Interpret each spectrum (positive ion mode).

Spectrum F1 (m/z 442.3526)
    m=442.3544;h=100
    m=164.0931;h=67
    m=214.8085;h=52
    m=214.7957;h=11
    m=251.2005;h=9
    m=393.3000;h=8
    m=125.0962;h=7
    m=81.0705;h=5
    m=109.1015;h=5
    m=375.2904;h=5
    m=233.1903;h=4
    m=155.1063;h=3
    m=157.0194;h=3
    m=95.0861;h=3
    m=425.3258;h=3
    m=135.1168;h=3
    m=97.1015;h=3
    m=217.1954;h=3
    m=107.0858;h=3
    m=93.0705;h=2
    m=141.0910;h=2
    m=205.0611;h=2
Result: Tentative composition C25H48NO5+. Another ion of the same compound would help confirm this. RT 678 s.

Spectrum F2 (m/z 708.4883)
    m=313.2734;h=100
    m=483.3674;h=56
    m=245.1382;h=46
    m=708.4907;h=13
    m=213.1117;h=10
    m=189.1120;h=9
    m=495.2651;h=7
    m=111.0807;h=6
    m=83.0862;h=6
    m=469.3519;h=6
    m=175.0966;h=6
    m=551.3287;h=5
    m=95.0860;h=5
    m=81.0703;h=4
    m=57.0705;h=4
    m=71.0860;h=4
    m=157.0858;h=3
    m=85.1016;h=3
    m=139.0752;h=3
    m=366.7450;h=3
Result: Tentative composition C34H71NNaO12+. Another ion of the same compound would help confirm this. Confidence 0.71. RT 683 s.

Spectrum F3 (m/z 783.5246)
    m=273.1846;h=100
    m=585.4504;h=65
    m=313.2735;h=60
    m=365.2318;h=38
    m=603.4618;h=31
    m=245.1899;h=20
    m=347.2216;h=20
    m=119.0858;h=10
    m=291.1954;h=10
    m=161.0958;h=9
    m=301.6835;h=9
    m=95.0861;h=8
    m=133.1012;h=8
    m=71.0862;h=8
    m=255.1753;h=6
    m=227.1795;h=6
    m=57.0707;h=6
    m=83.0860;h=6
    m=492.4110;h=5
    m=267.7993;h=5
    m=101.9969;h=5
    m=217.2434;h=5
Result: Neutral losses: C6H12O6 to 603.4618. Small ions: 133.1012 C10H13+, 119.0858 C9H11+, 95.0861 C7H11+, 83.0860 C6H11+. Formula: undetermined. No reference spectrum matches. RT 687 s.

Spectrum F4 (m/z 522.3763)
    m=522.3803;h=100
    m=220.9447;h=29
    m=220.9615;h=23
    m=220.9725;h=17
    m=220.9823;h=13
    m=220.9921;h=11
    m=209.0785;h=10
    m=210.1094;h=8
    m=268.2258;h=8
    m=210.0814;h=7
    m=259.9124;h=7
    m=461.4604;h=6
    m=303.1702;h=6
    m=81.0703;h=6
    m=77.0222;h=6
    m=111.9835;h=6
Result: Composition C28H53NNaO6+; not identified further. Another ion of the same compound would help confirm this. RT 692 s.

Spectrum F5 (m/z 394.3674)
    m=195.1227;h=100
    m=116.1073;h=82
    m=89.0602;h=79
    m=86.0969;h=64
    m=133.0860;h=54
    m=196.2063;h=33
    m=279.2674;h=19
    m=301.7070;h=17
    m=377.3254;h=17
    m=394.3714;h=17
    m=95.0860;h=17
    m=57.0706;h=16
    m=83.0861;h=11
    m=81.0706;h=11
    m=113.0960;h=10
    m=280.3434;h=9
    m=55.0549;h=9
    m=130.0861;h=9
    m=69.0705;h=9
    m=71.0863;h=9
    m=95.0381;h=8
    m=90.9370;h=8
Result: Tentative composition C25H48NO2+. A better scan would help confirm this. Confidence 0.69. RT 694 s.

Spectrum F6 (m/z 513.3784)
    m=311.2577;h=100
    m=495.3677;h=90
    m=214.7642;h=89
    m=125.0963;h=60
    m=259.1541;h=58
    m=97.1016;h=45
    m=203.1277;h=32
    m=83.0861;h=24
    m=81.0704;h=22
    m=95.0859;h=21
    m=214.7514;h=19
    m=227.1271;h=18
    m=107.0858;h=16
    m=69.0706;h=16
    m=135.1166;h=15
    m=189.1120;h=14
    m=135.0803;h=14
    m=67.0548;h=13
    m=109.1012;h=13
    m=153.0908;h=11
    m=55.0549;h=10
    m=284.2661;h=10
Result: Fragments: 495.3677 C29H51O6+, 311.2577 C19H35O3+. C29H53O7+; most likely C29H52O7 as [M+H]+. No structure assigned. Likely class: Glycerolipids. Confidence 0.90. RT 705 s.

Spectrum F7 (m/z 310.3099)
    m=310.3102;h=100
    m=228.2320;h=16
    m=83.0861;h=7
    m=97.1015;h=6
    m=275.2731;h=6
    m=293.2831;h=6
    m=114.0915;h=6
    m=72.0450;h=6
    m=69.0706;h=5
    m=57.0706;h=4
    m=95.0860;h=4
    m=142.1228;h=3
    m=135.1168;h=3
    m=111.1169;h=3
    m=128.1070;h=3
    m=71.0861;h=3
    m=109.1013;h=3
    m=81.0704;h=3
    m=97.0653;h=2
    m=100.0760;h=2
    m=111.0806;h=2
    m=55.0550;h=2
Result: Neutral losses: NH3 to 293.2831, H2O + NH3 to 275.2731. Fragment formulas: 228.2320 C14H30NO+, 97.1015 C7H13+, 83.0861 C6H11+. Tentatively the lipid FA 20:1 amide (C20H39NO, [M+H]+). Confidence 0.50. RT 716 s.

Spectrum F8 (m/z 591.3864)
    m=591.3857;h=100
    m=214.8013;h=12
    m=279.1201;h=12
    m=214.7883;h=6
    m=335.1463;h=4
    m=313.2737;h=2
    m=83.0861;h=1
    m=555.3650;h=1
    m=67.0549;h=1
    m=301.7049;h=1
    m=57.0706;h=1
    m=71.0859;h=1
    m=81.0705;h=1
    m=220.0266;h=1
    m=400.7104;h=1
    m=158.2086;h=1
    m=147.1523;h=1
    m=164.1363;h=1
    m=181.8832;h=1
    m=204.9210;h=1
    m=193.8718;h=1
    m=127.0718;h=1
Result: Main product ions: 335.1463 C16H24NaO6+, 313.2737 C19H37O3+, 279.1201 C13H20NaO5+, 83.0861 C6H11+. Tentative composition C32H56NaO8+. Confidence 0.64. RT 719 s.

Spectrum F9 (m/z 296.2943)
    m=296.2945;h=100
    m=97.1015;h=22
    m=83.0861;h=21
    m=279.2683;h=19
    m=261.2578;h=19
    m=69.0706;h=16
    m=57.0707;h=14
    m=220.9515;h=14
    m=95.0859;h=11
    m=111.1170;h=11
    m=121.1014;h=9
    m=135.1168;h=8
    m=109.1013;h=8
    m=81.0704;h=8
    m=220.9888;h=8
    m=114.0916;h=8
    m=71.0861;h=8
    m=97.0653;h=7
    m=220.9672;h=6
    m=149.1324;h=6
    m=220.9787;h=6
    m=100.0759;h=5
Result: Neutral losses: NH3 to 279.2683, H2O + NH3 to 261.2578. Main product ions: 97.1015 C7H13+, 83.0861 C6H11+. Tentatively the lipid FA 19:1 amide (C19H37NO, [M+H]+). Confidence 0.58. RT 722 s.

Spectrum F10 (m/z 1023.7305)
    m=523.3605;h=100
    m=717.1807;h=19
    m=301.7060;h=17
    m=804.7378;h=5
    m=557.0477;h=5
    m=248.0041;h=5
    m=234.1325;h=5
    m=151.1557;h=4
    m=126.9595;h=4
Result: Composition C56H104NaO14+; not identified further. Another ion of the same compound would help confirm this. Much of the strong signal is not assigned to this ion. RT 724 s.

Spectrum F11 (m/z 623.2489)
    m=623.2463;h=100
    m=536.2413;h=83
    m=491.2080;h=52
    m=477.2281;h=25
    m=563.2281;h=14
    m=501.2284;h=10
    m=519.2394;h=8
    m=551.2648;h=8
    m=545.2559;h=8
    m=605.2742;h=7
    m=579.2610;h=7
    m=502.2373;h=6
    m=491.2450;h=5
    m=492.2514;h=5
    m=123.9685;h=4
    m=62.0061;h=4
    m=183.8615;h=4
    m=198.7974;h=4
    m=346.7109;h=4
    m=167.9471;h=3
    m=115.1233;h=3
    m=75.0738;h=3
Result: Neutral losses: C2H4O2 to 563.2281, C5H8O4 to 491.2080. Candidate ion formulas, none certain: C34H39O11+, score 0.45. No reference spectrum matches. RT 733 s.

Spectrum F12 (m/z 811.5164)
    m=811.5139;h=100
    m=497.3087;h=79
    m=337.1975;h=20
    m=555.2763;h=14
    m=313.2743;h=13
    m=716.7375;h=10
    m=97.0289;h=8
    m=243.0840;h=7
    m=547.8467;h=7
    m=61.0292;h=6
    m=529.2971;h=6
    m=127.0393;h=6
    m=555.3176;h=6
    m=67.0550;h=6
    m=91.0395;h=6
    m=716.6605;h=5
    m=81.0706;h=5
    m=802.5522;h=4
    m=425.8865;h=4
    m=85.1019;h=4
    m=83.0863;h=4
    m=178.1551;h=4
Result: Small ions: 127.0393 C6H7O3+, 97.0289 C5H5O2+, 91.0395 C3H7O3+. Formula: undetermined. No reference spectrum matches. RT 733 s.

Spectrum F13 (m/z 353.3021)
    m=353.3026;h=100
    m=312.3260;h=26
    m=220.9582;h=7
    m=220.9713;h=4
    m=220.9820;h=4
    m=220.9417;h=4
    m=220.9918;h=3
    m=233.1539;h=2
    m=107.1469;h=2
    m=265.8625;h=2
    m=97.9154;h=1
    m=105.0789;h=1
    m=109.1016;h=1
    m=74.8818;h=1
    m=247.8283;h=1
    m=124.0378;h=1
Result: Tentative composition C20H42NaO3+. Another ion of the same compound would help confirm this. RT 743 s.

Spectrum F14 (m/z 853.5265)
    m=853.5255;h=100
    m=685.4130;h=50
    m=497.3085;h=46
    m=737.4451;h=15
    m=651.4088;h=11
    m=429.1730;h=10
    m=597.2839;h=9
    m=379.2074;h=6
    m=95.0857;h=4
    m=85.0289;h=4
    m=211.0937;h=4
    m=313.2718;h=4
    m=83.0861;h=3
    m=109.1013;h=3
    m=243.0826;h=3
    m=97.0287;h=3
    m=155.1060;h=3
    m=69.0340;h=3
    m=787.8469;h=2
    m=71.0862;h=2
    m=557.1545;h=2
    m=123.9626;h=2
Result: Small ions: 109.1013 C8H13+, 97.0287 C5H5O2+, 95.0857 C7H11+, 85.0289 C4H5O2+, 83.0861 C6H11+. Formula: undetermined. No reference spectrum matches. RT 746 s.

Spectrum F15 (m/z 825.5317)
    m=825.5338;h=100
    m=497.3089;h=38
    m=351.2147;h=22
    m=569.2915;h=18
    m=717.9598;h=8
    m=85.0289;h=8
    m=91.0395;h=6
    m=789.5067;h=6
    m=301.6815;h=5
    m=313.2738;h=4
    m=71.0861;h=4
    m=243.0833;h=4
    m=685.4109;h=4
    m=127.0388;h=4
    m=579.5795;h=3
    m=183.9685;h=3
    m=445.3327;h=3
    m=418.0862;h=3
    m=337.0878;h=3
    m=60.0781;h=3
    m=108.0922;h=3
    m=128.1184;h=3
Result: Small ions: 128.1184 C6H14N3+, 127.0388 C6H7O3+, 91.0395 C3H7O3+, 85.0289 C4H5O2+, 71.0861 C5H11+. Formula: undetermined. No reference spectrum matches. RT 748 s.

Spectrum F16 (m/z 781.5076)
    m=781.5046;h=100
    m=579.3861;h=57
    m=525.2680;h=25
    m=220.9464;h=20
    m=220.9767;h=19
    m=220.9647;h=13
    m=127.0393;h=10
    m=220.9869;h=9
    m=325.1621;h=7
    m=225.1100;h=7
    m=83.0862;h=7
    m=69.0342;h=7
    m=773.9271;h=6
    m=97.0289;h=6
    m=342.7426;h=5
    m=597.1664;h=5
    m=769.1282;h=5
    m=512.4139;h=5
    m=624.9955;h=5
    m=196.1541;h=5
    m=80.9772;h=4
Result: Small ions: 127.0393 C6H7O3+, 97.0289 C5H5O2+. Formula: undetermined. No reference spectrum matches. RT 766 s.

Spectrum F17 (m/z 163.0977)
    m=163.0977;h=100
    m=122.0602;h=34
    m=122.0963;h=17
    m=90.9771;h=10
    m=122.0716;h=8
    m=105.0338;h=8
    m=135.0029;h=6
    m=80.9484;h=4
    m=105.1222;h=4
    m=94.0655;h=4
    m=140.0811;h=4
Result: Composition C8H11N4+; not identified further. A better scan would help confirm this. RT 767 s.

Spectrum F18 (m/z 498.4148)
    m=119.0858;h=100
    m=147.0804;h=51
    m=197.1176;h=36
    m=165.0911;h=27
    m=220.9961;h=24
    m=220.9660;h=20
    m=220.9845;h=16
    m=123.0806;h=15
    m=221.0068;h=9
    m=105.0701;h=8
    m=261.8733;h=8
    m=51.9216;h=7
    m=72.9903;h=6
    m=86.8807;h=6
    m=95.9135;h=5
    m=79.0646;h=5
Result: Tentative composition C29H56NO5+. Another ion of the same compound would help confirm this. Confidence 0.68. RT 799 s.

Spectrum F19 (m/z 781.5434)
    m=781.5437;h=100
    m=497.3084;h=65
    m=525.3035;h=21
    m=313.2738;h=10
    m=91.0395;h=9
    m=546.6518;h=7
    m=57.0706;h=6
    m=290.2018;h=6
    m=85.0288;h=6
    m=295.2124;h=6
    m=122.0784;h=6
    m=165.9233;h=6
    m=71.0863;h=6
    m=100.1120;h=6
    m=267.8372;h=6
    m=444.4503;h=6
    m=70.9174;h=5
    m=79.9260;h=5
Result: Small ions: 100.1120 C6H14N+, 91.0395 C3H7O3+, 85.0288 C4H5O2+. Formula: undetermined. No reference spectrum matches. RT 812 s.

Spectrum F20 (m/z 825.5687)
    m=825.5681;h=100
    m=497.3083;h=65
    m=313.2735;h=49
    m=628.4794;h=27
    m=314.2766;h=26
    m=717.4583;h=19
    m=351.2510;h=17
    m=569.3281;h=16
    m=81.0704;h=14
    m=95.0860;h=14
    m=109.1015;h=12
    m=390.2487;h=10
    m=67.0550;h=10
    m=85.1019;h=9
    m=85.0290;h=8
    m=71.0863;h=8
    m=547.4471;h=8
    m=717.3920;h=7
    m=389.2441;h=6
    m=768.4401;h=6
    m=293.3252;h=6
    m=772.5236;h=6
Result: Small ions: 109.1015 C8H13+, 95.0860 C7H11+, 85.0290 C4H5O2+, 81.0704 C6H9+. Formula: undetermined. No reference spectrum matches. RT 813 s.

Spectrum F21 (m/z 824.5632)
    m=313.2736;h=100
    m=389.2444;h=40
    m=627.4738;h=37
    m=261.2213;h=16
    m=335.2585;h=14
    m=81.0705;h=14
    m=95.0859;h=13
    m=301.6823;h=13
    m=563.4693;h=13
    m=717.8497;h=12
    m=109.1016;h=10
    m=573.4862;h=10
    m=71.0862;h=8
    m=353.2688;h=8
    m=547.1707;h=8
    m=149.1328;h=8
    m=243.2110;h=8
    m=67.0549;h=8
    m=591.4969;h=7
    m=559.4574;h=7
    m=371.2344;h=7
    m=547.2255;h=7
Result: Small ions: 149.1328 C11H17+, 109.1016 C8H13+, 95.0859 C7H11+, 81.0705 C6H9+. Formula: undetermined. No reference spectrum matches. RT 819 s.

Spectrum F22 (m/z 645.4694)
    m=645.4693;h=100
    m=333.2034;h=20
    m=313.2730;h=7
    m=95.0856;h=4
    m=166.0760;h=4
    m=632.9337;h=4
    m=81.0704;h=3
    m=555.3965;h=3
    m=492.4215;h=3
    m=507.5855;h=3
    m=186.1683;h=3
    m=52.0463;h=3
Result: Fragments: 333.2034 C18H30NaO4+, 95.0856 C7H11+, 81.0704 C6H9+. Tentative composition C37H66NaO7+. Confidence 0.69. RT 820 s.
Structure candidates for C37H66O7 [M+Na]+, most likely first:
Bullatacin, CCCCCCCCCCC(O)C1CCC(C2CCC(C(O)CCCCCCCCCCC(O)CC3=CC(C)OC3=O)O2)O1 0.17
something else 0.83

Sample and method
Source given for the study: environmental samples
Method: laboratory 8
Material: algae extract
Extract: PPL solid-phase extraction
Study: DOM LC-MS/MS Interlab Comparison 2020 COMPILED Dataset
